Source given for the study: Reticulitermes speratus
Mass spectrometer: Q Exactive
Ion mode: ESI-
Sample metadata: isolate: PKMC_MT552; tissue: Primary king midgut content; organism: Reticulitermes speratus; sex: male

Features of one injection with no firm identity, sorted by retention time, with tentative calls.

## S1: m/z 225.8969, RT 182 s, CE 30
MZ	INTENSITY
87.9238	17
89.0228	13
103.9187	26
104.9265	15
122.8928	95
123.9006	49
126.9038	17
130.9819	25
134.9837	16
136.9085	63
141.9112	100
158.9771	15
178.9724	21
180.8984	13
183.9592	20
Likely inorganic or metal-containing ion.

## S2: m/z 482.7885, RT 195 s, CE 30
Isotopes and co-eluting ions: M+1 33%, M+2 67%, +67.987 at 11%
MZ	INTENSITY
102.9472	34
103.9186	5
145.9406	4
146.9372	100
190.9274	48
Likely inorganic or metal-containing ion.

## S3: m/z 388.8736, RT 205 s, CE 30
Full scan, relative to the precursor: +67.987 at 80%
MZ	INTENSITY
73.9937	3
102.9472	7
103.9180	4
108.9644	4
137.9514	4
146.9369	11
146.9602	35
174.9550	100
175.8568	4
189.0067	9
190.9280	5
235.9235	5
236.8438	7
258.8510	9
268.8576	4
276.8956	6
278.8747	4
Likely inorganic or metal-containing ion.

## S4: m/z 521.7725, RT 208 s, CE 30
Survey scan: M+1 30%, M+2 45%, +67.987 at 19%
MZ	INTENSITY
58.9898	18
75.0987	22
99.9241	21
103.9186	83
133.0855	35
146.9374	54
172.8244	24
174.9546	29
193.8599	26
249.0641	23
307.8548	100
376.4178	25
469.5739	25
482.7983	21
Likely inorganic or metal-containing ion.

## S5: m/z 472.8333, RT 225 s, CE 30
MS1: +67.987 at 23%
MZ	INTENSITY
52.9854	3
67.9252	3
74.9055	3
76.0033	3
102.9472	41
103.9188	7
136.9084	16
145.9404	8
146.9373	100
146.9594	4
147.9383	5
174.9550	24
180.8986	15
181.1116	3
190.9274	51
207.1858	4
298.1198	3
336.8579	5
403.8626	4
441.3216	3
Likely inorganic or metal-containing ion.

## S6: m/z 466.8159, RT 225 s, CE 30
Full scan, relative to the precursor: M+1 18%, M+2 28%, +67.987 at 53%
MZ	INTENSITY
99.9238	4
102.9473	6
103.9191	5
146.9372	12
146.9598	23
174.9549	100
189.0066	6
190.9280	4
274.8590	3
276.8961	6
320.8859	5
Likely inorganic or metal-containing ion.

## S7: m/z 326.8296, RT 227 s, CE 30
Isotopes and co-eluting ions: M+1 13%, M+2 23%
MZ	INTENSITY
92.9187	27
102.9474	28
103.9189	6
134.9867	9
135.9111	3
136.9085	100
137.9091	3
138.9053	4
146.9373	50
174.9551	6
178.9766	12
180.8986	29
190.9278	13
Likely inorganic or metal-containing ion.

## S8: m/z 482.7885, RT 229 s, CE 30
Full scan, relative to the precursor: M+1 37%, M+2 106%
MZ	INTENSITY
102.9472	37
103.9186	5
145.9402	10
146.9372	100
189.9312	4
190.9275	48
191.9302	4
Likely inorganic or metal-containing ion.

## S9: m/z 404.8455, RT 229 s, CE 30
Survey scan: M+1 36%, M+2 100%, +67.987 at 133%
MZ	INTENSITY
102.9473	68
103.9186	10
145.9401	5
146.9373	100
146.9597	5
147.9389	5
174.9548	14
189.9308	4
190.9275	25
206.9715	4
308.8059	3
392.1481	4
Likely inorganic or metal-containing ion.

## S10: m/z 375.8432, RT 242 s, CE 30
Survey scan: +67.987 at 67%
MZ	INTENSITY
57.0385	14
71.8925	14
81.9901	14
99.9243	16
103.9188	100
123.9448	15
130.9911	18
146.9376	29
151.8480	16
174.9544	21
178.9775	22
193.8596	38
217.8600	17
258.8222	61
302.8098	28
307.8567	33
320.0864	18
Likely inorganic or metal-containing ion.

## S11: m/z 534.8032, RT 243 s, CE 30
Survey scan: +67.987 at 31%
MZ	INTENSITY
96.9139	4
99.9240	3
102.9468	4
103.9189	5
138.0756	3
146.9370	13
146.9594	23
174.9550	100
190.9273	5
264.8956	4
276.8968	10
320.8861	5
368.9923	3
Likely inorganic or metal-containing ion.

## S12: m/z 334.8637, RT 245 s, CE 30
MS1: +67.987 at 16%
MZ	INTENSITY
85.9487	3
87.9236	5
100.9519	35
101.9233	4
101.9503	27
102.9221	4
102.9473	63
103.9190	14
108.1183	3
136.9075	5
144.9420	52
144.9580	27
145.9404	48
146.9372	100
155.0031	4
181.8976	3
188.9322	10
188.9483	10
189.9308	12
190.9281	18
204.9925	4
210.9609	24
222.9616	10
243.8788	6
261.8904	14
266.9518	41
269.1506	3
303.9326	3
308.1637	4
Likely inorganic or metal-containing ion.

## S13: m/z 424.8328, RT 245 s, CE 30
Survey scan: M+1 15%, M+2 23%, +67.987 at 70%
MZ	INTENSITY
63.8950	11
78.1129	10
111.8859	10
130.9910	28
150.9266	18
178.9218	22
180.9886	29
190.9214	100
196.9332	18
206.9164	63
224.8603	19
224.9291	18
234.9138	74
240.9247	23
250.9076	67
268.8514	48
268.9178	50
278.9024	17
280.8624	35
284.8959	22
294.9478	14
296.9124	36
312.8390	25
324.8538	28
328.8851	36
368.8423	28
Likely inorganic or metal-containing ion.

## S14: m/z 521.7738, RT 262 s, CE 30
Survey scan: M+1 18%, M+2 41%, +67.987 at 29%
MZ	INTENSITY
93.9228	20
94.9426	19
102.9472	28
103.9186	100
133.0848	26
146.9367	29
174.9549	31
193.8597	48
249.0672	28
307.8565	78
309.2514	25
Likely inorganic or metal-containing ion.

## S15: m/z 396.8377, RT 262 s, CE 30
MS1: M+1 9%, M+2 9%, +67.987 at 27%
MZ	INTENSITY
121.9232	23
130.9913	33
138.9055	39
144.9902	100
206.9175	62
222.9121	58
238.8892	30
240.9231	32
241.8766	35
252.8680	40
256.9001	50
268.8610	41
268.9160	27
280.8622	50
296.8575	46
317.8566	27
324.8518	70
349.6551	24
Likely inorganic or metal-containing ion.

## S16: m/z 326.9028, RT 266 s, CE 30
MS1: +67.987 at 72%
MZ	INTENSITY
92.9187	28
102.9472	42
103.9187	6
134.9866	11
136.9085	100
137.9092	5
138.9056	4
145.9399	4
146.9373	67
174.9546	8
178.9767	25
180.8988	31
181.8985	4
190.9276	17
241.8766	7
Likely inorganic or metal-containing ion.
